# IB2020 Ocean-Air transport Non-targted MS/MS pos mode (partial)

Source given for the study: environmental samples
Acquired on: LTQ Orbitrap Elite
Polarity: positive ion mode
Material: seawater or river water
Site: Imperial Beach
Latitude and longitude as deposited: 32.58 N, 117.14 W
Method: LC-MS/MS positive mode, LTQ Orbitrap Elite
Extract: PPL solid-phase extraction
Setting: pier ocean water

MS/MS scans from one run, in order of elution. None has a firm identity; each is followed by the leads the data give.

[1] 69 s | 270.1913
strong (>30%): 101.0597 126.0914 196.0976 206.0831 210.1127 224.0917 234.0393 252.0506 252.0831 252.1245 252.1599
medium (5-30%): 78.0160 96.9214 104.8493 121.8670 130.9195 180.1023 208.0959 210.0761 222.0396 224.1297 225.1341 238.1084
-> Formula: undetermined. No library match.

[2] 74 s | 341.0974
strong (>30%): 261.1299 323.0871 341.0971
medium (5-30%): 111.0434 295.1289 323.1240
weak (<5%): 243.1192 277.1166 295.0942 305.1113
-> Likely formula C10H23O9P ([M+Na]+, ion C10H23NaO9P+). Likely class: Organic phosphoric acids and derivatives. Another ion of the same compound would help confirm this.
Peaks: m/z 111.0434 C6H7O2+ | m/z 243.1192 C10H20NaO5+ (H3PO4 lost) | m/z 261.1299 C10H22NaO6+ (HPO3 lost) | m/z 341.0971 C10H23NaO9P+ precursor

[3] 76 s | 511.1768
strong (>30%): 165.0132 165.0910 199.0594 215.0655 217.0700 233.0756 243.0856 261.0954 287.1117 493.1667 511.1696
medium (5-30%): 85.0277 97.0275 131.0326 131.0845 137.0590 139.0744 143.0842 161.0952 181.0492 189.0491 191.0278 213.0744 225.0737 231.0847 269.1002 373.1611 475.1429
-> By mass alone: 131.0845 C10H11+, 85.0277 C4H5O2+. Formula: undetermined. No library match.

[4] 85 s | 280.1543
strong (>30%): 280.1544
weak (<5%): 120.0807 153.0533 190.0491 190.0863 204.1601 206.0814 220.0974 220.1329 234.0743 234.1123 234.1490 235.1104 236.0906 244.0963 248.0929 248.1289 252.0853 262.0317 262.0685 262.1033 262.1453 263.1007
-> Ion formula probably C15H22NO4+. A better scan would help confirm this.

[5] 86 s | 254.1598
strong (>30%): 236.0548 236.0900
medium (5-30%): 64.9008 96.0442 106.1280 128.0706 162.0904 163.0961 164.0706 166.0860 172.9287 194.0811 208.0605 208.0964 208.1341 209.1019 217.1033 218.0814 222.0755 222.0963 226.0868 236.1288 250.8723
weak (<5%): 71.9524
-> Composition C10H24NO6+; not identified further. A better scan would help confirm this.

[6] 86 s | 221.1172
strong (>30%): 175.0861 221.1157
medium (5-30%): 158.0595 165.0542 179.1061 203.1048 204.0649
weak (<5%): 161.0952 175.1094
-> Ion formula probably C13H17O3+.

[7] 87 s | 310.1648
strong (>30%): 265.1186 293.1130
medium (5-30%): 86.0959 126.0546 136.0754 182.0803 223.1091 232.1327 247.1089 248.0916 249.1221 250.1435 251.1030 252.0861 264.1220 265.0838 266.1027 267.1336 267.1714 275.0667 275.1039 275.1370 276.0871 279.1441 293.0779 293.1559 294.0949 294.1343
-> Mass differences fit C2H6O to 264.1220, C2H4O2 to 250.1435. By mass alone: 136.0754 C8H10NO+, 126.0546 C6H8NO2+, 86.0959 C5H12N+. Formula: undetermined. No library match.

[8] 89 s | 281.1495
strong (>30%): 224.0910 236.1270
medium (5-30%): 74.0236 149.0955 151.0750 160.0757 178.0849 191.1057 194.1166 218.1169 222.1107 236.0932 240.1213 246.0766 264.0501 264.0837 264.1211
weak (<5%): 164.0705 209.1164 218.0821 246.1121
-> Composition C14H21N2O4+; not identified further. A better scan would help confirm this.
Peaks: m/z 74.0236 C2H4NO2+ | m/z 149.0955 C10H13O+ | m/z 151.0750 C9H11O2+ | m/z 160.0757 C10H10NO+ | m/z 164.0705 C9H10NO2+ | m/z 178.0849 C10H12NO2+ | m/z 191.1057 C12H15O2+ (C2H6N2O2 lost) | m/z 194.1166 C11H16NO2+ (C3H5NO2 lost) | m/z 209.1164 C12H17O3+ (C2H4N2O lost) | m/z 218.1169 C13H16NO2+ (CH5NO2 lost) | m/z 222.1107 C12H16NO3+ (C2H5NO lost) | m/z 224.0910 C11H14NO4+ (C3H7N lost) | m/z 236.1270 C13H18NO3+ (CH3NO lost) | m/z 240.1213 C12H18NO4+ (C2H3N lost) | m/z 246.1121 C14H16NO3+ (H2O + NH3 lost) | m/z 264.1211 C14H18NO4+ (NH3 lost)

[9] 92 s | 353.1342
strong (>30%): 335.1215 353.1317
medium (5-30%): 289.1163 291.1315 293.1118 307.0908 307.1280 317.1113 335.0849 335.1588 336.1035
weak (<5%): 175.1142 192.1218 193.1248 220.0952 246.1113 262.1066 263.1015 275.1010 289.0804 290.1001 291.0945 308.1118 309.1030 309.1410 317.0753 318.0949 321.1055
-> Ion formula probably C16H21N2O7+. A better scan would help confirm this.
Peaks: m/z 220.0952 C12H14NO3+ | m/z 246.1113 C14H16NO3+ | m/z 262.1066 C14H16NO4+ (C2H5NO3 lost) | m/z 263.1015 C13H15N2O4+ (C3H6O3 lost) | m/z 275.1010 C14H15N2O4+ (C2H6O3 lost) | m/z 289.0804 C14H13N2O5+ (C2H8O2 lost) | m/z 289.1163 C15H17N2O4+ (CH2O2 + H2O lost) | m/z 293.1118 C14H17N2O5+ (C2H4O2 lost) | m/z 307.0908 C14H15N2O6+ (C2H6O lost) | m/z 307.1280 C15H19N2O5+ (CH2O2 lost) | m/z 308.1118 C15H18NO6+ (CH3NO lost) | m/z 317.1113 C16H17N2O5+ (2 H2O lost) | m/z 318.0949 C16H16NO6+ (H2O + NH3 lost) | m/z 335.1215 C16H19N2O6+ (H2O lost) | m/z 353.1317 C16H21N2O7+ precursor

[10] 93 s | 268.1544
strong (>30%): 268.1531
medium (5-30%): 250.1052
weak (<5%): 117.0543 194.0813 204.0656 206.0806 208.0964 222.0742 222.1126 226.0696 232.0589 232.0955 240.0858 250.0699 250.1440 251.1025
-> Composition C14H22NO4+; not identified further. Another ion of the same compound would help confirm this.

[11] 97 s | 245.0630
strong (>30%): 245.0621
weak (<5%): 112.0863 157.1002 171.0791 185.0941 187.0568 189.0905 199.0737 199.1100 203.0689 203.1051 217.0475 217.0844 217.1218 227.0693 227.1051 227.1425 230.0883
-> By mass alone: 157.1002 C12H13+. Formula: undetermined. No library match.

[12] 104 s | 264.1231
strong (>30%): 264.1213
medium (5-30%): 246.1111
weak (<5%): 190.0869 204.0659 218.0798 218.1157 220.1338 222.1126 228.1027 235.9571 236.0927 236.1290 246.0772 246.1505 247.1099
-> Ion formula probably C14H18NO4+. The call may need more than this one scan.
Peaks: m/z 218.0798 C12H12NO3+ (C2H6O lost) | m/z 218.1157 C13H16NO2+ (CH2O2 lost) | m/z 246.1111 C14H16NO3+ (H2O lost) | m/z 264.1213 C14H18NO4+ precursor

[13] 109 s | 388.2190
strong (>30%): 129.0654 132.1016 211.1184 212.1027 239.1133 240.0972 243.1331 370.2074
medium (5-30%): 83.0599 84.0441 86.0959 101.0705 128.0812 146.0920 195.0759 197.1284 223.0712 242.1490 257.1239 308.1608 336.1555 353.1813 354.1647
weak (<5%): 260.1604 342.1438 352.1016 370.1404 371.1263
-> [M+H]+ of C16H29N5O6; a weak lead is Gln-Gln-Ile, CCC(C)C(NC(=O)C(CCC(N)=O)NC(=O)C(N)CCC(N)=O)C(=O)O or something close to it.
Structure candidates for C16H29N5O6 [M+H]+, most likely first: 0.28 Gln-Gln-Leu, CC(C)CC(NC(=O)C(CCC(N)=O)NC(=O)C(N)CCC(N)=O)C(=O)O | 0.15 Gln-Gln-Ile, CCC(C)C(NC(=O)C(CCC(N)=O)NC(=O)C(N)CCC(N)=O)C(=O)O | 0.57 not listed
Peaks: m/z 83.0599 C4H7N2+ | m/z 84.0441 C4H6NO+ | m/z 86.0959 C5H12N+ | m/z 101.0705 C4H9N2O+ | m/z 128.0812 C5H10N3O+ | m/z 129.0654 C5H9N2O2+ | m/z 132.1016 C6H14NO2+ | m/z 146.0920 C5H12N3O2+ | m/z 195.0759 C9H11N2O3+ | m/z 197.1284 C10H17N2O2+ | m/z 211.1184 C9H15N4O2+ | m/z 212.1027 C9H14N3O3+ | m/z 239.1133 C10H15N4O3+ | m/z 240.0972 C10H14N3O4+ | m/z 242.1490 C11H20N3O3+ | m/z 243.1331 C11H19N2O4+ | m/z 257.1239 C10H17N4O4+ | m/z 353.1813 C16H25N4O5+ (H2O + NH3 lost) | m/z 370.2074 C16H28N5O5+ (H2O lost)

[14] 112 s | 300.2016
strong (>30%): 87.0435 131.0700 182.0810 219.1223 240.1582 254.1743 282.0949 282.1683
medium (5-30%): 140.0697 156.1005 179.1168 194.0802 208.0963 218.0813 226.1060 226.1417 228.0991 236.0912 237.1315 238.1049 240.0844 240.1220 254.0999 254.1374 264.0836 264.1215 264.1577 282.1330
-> Ion formula probably C12H30NO7+. A better scan would help confirm this.

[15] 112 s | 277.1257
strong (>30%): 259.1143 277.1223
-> Mass differences fit H2O to 259.1143. Ranked ion formulas (unconfirmed): C16H21O2S+, score 0.84. If right, neutral C16H20O2S, [M+H]+. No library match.
